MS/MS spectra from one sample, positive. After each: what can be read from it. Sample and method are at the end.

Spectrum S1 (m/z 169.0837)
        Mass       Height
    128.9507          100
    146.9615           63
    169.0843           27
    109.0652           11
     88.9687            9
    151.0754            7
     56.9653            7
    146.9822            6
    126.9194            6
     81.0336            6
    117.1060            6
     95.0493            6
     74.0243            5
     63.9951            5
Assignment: Reads as inorganic or metal-containing ion. (p = 0.80). tR 86 s.

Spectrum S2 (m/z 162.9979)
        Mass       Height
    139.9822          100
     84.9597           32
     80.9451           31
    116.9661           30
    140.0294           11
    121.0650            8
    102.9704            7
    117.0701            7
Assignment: Reads as inorganic or metal-containing ion. (p = 0.80). tR 89 s.

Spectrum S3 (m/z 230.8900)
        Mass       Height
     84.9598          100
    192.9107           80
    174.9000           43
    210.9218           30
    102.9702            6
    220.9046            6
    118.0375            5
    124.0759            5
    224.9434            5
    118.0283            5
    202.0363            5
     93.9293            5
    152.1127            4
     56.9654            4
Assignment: Reads as inorganic or metal-containing ion. (p = 0.80). tR 122 s.

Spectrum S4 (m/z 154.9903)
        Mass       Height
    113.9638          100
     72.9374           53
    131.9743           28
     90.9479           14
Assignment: Reads as inorganic or metal-containing ion. (p = 0.80). tR 101 s.

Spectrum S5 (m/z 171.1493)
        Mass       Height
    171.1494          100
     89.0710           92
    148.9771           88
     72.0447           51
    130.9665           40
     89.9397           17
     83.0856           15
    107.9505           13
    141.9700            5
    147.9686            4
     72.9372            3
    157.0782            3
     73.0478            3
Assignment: [M+H]+ of C9H18N2O; best candidate, uncertain: 3-Cyclohexyl-1,1-dimethylurea, CN(C)C(=O)NC1CCCCC1. tR 118 s.

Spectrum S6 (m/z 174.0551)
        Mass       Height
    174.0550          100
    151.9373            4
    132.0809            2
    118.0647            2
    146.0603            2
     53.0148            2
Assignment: Best ion formula, uncertain: C10H8NO2+. tR 115 s.

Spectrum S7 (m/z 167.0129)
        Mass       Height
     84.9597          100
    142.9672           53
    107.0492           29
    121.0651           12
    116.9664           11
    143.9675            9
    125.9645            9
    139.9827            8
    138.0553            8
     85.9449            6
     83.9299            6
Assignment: Reads as inorganic or metal-containing ion. (p = 0.80). tR 103 s.

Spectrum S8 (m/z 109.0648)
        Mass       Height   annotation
    109.0648          100  precursor
     81.0700           22      C6H9+
     79.0544           17      C6H7+
    105.0033           11
     81.0337           10     C5H5O+
    100.0243            8
     86.9928            8
     67.0547            8      C5H7+
     87.0041            7
     72.9374            7
     94.0413            5    C6H6O+•
     67.9353            3
     53.0391            3      C4H5+
     68.9825            2
Assignment: Likely formula C7H8O ([M+H]+, ion C7H9O+). (p = 0.82). tR 114 s.

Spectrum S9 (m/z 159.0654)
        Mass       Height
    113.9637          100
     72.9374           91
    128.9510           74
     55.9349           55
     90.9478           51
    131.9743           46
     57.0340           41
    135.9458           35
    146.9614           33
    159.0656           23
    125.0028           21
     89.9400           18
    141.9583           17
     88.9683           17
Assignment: Best ion formula, uncertain: C7H11O4+. A better scan would help confirm this. Some main peaks are unassigned, so the spectrum may be mixed. tR 104 s.

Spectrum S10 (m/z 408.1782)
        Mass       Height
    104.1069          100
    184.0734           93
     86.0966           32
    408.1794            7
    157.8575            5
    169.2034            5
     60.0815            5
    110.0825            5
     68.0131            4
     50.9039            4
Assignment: Small ions: 104.1069 C5H14NO+, 86.0966 C5H12N+. Formula candidates: C22H27NNaO5+ 0.22. tR 125 s.

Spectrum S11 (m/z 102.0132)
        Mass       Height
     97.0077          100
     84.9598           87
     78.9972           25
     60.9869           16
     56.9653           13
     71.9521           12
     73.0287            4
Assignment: Reads as inorganic or metal-containing ion. (p = 0.80). tR 94 s.

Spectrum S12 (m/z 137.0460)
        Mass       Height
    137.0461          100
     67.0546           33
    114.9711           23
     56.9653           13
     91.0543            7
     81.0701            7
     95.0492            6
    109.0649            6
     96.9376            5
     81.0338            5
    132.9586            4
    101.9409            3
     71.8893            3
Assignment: Best ion formula, uncertain: C5H5N4O+. tR 83 s.

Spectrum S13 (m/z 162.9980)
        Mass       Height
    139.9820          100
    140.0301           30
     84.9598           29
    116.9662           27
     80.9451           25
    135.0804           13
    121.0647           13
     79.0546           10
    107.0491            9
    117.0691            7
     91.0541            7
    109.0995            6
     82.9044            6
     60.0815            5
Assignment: Reads as inorganic or metal-containing ion. (p = 0.80). tR 121 s.

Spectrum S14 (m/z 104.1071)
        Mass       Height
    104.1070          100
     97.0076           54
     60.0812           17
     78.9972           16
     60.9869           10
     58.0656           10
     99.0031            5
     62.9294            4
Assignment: Ion formula C5H14NO+; adduct and structure open. tR 110 s.

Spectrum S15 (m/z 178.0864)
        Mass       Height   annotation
    160.0757          100  C10H10NO+
    178.0863           24  precursor
    119.0490           23     C8H7O+
     58.0656           10     C3H8N+
    172.9523            8
     91.0543            5      C7H7+
    155.9751            4
Assignment: [M+H]+ of C10H11NO2, probably 5-Hydroxytryptophol, OCCc1c[nH]c2ccc(O)cc12. (p = 0.74). tR 109 s.
Ranked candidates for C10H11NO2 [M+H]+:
5-Hydroxytryptophol, OCCc1c[nH]c2ccc(O)cc12: 74%
something else: 26%

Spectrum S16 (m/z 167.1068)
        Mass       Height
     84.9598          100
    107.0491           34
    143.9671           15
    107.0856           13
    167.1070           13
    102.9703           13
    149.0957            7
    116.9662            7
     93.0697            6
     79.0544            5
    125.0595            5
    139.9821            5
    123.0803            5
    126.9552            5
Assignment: Ion formula C10H15O2+; adduct and structure open. Some main peaks are unassigned, so the spectrum may be mixed. tR 125 s.

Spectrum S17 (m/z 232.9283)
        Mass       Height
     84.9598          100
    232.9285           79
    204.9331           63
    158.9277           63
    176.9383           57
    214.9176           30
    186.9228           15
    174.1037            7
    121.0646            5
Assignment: Reads as inorganic or metal-containing ion. (p = 0.80). tR 126 s.

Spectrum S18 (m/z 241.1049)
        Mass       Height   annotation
    241.1046          100  precursor
    181.0475           11 C7H10NaO4+
     84.9600           11
    223.0948            8 C10H16NaO4+
Assignment: Best ion formula, uncertain: C10H18NaO5+. A better scan would help confirm this. (p = 0.82). tR 113 s.

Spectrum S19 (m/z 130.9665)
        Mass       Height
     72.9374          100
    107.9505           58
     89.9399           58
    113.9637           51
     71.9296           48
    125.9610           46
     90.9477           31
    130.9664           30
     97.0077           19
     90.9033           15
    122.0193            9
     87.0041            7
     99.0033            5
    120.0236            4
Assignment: Reads as inorganic or metal-containing ion. (p = 0.80). tR 102 s.

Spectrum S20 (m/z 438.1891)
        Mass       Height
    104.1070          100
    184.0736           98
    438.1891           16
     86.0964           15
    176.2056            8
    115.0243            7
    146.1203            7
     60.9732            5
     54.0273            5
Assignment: Small ions: 104.1070 C5H14NO+, 86.0964 C5H12N+. Formula candidates: C23H29NNaO6+ 0.17. tR 92 s.

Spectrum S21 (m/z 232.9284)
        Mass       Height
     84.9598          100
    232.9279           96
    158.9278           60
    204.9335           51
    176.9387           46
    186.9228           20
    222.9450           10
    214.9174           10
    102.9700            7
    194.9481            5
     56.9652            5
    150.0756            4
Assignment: Reads as inorganic or metal-containing ion. (p = 0.80). tR 92 s.

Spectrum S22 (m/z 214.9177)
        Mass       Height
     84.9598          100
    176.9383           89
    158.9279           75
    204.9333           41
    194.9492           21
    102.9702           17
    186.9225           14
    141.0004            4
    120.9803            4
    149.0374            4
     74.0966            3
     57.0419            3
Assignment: Reads as inorganic or metal-containing ion. (p = 0.80). tR 108 s.

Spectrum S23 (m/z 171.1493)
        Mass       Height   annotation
    171.1493          100  precursor
    126.0913           97   C7H12NO+
     89.0710           87   C3H9N2O+
    148.9771           58
     72.0447           50    C3H6NO+
    130.9666           33
     83.0856           14     C6H11+
     89.9399            8
    107.9501            7
     55.0547            5      C4H7+
    125.9614            5
     70.0289            4    C3H4NO+
     59.0494            4     C3H7O+
     57.0704            4
Assignment: [M+H]+ of C9H18N2O; best candidate, uncertain: 3-Cyclohexyl-1,1-dimethylurea, CN(C)C(=O)NC1CCCCC1. (p = 0.57). tR 88 s.
Ranked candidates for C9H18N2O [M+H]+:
3-Cyclohexyl-1,1-dimethylurea, CN(C)C(=O)NC1CCCCC1: 57%
something else: 43%

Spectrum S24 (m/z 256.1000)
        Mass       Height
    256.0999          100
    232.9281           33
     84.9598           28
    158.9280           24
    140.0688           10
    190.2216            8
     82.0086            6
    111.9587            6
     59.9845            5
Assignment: Best ion formula, uncertain: C12H18NO3S+. This ion alone may not settle the call. tR 101 s.

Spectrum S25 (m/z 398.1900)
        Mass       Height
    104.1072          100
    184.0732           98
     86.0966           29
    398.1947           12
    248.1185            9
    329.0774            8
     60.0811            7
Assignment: Small ions: 104.1072 C5H14NO+, 86.0966 C5H12N+, 60.0811 C3H10N+. tR 124 s.

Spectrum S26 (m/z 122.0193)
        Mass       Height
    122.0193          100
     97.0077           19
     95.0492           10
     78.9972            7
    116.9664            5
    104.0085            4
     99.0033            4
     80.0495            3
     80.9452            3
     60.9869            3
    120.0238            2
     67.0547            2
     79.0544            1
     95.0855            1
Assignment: Precursor loses H2O to 104.0085. tR 110 s.

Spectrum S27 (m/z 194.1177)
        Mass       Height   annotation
    194.1176          100  precursor
    135.0440           63    C8H7O2+
     58.0656           19     C3H8N+
    107.0492            3     C7H7O+
    136.0473            3
    188.9248            2
Assignment: [M]+ of C11H16NO2; best candidate, uncertain: (4-carboxyphenyl)methyl-trimethylazanium, C[N+](C)(C)Cc1ccc(C(=O)O)cc1. (p = 0.58). tR 110 s.
Ranked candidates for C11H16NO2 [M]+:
(4-carboxyphenyl)methyl-trimethylazanium, C[N+](C)(C)Cc1ccc(C(=O)O)cc1: 58%
(3-carboxyphenyl)methyl-trimethylazanium, C[N+](C)(C)Cc1cccc(C(=O)O)c1: 6%
something else: 36%

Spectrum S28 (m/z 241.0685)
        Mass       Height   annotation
    241.0684          100  precursor
    181.0481           56 C7H10NaO4+
     84.9602           43
     69.0339           39     C4H5O+
    159.0655           32   C7H11O4+
Assignment: [M+Na]+ of C9H14O6; best candidate, uncertain: triacetin, CC(=O)OCC(COC(C)=O)OC(C)=O. (p = 0.58). tR 100 s.
Ranked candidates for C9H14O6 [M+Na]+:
triacetin, CC(=O)OCC(COC(C)=O)OC(C)=O: 58%
1,1-diacetyloxypropan-2-yl acetate, CC(=O)OC(C)C(OC(C)=O)OC(C)=O: 8%
something else: 34%

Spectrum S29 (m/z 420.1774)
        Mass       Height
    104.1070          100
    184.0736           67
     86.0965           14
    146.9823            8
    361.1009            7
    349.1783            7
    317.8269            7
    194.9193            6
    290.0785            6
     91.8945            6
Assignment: Small ions: 104.1070 C5H14NO+, 86.0965 C5H12N+. tR 127 s.

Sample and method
Organism or sample type: Mus musculus
Acquired on: Q Exactive
Preparation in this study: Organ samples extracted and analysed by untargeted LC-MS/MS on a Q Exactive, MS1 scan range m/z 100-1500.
Sample metadata: sex: female
Dataset: ABX 3D Mouse Plates 22-28
